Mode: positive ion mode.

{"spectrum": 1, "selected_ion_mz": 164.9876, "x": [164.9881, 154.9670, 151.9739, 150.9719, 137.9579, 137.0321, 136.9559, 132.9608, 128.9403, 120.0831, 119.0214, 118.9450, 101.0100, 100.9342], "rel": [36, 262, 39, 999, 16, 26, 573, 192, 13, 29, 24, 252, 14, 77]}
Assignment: Reads as inorganic or metal-containing ion. Eluted at 0.0 min.

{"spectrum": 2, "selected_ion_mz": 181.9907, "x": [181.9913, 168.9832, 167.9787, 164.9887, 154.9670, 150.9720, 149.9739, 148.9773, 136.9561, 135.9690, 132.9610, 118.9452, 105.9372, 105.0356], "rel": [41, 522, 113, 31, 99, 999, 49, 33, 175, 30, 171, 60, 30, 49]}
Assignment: Reads as inorganic or metal-containing ion. Eluted at 0.2 min.

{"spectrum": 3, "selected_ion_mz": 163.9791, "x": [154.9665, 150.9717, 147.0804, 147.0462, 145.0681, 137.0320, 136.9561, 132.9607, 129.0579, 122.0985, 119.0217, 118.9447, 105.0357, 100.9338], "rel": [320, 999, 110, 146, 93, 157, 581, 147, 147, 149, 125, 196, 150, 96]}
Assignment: Probably not a sample metabolite as such: iron adduct ion, FeC6H6NO+. Eluted at 0.3 min.

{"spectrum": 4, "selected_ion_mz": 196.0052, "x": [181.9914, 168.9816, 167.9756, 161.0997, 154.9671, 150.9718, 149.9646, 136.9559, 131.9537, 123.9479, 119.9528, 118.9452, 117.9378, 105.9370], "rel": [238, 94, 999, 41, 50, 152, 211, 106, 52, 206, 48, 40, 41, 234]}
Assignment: Reads as inorganic or metal-containing ion. Eluted at 0.4 min.

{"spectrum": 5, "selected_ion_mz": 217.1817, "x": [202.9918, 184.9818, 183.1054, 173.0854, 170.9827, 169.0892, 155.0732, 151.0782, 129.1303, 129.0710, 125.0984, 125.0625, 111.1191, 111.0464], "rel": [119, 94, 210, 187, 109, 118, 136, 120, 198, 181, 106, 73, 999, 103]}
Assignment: Tentative composition C12H25O3+. This spectrum alone may not be enough to confirm it. Much of the strong signal is not assigned to this ion. Eluted at 0.5 min.

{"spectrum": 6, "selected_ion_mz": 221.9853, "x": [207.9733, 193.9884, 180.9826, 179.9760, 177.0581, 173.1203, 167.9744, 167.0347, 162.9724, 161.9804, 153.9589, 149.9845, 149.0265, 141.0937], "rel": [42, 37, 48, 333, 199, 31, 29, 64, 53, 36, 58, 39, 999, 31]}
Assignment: Reads as metal adduct ion. Eluted at 0.7 min.

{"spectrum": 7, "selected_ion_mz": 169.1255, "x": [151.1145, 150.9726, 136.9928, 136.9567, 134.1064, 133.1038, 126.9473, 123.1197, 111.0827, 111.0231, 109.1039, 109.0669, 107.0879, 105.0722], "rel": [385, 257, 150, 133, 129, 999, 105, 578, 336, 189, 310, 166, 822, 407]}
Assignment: Precursor loses H2O to 151.1145, 2 H2O to 133.1038, CH2O2 to 123.1197, C2H4O2 to 109.1039. Likely formula C10H16O2 ([M+H]+, ion C10H17O2+). Much of the strong signal is not assigned to this ion. Eluted at 0.8 min.

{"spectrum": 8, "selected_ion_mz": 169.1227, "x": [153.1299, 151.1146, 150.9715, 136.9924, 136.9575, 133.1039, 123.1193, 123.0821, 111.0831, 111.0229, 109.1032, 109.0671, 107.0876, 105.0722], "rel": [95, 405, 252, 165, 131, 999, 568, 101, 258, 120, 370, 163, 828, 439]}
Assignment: Tentative composition C10H17O2+. This scan alone may not settle the call. Much of the strong signal is not assigned to this ion. Eluted at 1.0 min.

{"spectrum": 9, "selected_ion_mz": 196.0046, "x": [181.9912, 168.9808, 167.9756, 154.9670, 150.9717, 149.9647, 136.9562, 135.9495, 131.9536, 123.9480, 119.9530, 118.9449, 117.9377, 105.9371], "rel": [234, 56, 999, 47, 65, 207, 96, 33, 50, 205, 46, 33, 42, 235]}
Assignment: Reads as inorganic or metal-containing ion. Eluted at 1.1 min.

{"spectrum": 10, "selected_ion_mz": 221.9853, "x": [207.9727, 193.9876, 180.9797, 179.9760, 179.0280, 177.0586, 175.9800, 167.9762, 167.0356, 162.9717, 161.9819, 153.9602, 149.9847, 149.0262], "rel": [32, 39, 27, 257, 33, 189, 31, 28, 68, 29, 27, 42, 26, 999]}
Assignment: Reads as metal adduct ion. Eluted at 1.2 min.

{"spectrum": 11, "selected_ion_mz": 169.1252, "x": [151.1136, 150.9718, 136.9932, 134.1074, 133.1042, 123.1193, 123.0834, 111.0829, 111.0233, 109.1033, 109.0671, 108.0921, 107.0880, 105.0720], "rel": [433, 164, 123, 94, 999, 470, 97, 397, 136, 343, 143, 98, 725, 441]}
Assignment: Precursor loses H2O to 151.1136, CH2O2 to 123.1193, C2H4O2 to 109.1033. Likely formula C10H16O2 ([M+H]+, ion C10H17O2+). Much of the strong signal is not assigned to this ion. Eluted at 1.6 min.

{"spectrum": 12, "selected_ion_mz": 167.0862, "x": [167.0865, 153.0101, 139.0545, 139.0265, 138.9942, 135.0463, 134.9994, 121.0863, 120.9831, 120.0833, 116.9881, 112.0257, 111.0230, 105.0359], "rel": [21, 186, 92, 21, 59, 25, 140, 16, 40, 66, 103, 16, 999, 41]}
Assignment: Probably not a sample metabolite as such: calcium adduct ion, CaC7H15N2+. Eluted at 1.9 min.

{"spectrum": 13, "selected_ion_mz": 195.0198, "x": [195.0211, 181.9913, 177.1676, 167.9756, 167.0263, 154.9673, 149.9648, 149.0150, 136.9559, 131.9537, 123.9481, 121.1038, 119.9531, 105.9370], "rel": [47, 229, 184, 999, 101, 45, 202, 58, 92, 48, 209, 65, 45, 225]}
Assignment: Reads as inorganic or metal-containing ion. Eluted at 2.0 min.

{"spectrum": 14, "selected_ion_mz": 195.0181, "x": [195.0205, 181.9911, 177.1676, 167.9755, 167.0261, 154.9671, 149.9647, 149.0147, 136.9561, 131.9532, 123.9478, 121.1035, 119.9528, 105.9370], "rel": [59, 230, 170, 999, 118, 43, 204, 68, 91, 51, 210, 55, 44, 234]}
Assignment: Reads as inorganic or metal-containing ion. Eluted at 2.4 min.

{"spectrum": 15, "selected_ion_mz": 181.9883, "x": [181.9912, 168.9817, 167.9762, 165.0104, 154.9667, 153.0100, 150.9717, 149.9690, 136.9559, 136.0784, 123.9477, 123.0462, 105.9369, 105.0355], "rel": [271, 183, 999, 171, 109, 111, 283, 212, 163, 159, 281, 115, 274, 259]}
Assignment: Probably not a sample metabolite as such: calcium adduct ion, CaC6H7N2Cl+. Eluted at 2.4 min.

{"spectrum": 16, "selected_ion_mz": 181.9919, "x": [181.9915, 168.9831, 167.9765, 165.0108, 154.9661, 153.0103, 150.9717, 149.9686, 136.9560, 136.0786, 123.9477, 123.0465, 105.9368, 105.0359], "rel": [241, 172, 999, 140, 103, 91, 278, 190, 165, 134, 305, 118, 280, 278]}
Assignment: Probably not a sample metabolite as such: calcium adduct ion, CaC6H7N2Cl+. Eluted at 2.5 min.

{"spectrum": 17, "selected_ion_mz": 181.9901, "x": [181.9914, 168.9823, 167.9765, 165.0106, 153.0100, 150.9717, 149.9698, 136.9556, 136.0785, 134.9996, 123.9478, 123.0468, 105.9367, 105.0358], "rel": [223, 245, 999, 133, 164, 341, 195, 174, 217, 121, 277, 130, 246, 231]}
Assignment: Probably not a sample metabolite as such: calcium adduct ion, CaC6H7N2Cl+. Eluted at 3.1 min.

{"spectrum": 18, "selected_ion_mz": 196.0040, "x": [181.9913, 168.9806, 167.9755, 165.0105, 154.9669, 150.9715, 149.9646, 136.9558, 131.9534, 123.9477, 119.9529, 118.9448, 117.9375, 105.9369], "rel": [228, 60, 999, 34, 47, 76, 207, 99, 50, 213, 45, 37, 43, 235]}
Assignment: Reads as inorganic or metal-containing ion. Eluted at 3.1 min.

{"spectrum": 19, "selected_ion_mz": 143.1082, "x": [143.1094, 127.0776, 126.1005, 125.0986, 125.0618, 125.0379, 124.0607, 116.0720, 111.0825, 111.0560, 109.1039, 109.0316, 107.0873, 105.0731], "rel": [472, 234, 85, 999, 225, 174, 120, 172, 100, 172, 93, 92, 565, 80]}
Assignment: Tentative composition C8H15O2+. Eluted at 3.4 min.

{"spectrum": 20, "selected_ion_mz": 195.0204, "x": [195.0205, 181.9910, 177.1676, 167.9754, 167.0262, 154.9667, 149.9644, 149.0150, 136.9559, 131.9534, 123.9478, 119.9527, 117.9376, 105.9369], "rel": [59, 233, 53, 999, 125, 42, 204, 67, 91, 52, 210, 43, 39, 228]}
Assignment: Reads as inorganic or metal-containing ion. Eluted at 3.6 min.

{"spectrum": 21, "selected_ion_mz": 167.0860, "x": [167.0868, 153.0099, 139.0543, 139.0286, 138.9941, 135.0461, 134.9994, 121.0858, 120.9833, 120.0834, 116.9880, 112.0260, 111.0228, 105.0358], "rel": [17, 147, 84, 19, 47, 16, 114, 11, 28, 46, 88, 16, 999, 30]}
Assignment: Probably not a sample metabolite as such: calcium adduct ion, CaC7H15N2+. Eluted at 3.7 min.

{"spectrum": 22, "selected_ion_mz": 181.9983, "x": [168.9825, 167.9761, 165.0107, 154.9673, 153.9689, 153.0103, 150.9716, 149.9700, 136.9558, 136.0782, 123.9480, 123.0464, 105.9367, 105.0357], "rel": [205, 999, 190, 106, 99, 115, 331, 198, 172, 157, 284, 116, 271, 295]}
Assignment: Reads as inorganic or metal-containing ion. Eluted at 3.8 min.

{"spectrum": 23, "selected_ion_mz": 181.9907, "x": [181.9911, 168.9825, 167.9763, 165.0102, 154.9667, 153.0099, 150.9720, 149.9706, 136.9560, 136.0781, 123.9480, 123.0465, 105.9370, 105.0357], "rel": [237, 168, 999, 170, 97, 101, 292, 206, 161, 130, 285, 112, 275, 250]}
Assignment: Probably not a sample metabolite as such: calcium adduct ion, CaC6H7N2Cl+. Eluted at 3.8 min.

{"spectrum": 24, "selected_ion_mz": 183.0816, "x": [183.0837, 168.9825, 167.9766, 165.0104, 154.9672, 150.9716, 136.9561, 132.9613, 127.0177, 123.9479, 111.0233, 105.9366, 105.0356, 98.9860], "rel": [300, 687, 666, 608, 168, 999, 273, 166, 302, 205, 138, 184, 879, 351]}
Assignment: Precursor loses C4H8 to 127.0177. Tentative composition C13H11O+. This spectrum alone may not be enough to confirm it. Much of the strong signal is not assigned to this ion. Eluted at 3.9 min.

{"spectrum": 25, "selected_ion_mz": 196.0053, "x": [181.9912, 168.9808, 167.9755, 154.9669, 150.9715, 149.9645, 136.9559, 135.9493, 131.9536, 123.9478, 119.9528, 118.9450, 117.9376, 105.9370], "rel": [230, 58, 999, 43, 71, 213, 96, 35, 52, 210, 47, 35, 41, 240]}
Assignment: Reads as inorganic or metal-containing ion. Eluted at 3.9 min.

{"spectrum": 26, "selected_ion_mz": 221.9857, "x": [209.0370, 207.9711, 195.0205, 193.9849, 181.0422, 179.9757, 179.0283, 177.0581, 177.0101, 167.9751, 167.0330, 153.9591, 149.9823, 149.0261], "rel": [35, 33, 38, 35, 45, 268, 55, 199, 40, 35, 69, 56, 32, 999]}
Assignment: Reads as metal adduct ion. Eluted at 3.9 min.

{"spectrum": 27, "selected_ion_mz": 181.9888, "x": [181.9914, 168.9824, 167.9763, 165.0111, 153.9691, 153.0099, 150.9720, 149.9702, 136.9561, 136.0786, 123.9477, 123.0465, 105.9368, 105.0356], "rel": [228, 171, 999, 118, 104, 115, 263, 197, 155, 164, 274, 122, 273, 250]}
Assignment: Probably not a sample metabolite as such: calcium adduct ion, CaC6H7N2Cl+. Eluted at 4.6 min.

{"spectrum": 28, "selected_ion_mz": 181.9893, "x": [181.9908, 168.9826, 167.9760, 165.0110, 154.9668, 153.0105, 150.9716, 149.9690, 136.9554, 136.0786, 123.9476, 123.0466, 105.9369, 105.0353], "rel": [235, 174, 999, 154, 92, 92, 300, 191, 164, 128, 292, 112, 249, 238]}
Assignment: Probably not a sample metabolite as such: calcium adduct ion, CaC6H7N2Cl+. Eluted at 5.3 min.

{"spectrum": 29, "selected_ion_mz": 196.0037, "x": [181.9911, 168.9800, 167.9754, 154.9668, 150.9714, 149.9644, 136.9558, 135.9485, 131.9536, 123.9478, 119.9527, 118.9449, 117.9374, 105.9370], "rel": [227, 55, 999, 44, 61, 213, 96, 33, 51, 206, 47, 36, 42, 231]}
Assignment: Reads as inorganic or metal-containing ion. Eluted at 5.3 min.

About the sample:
Mass spectrometer: Bruker qTOF
Preparation in this study: 1 micromolar amino acid standard mix analysed on a Bruker HD qTOF.
Material: amino acid standard mix, 1 micromolar
Run type: standard
Data set: amino acid standard
Keywords: Amino acid standard
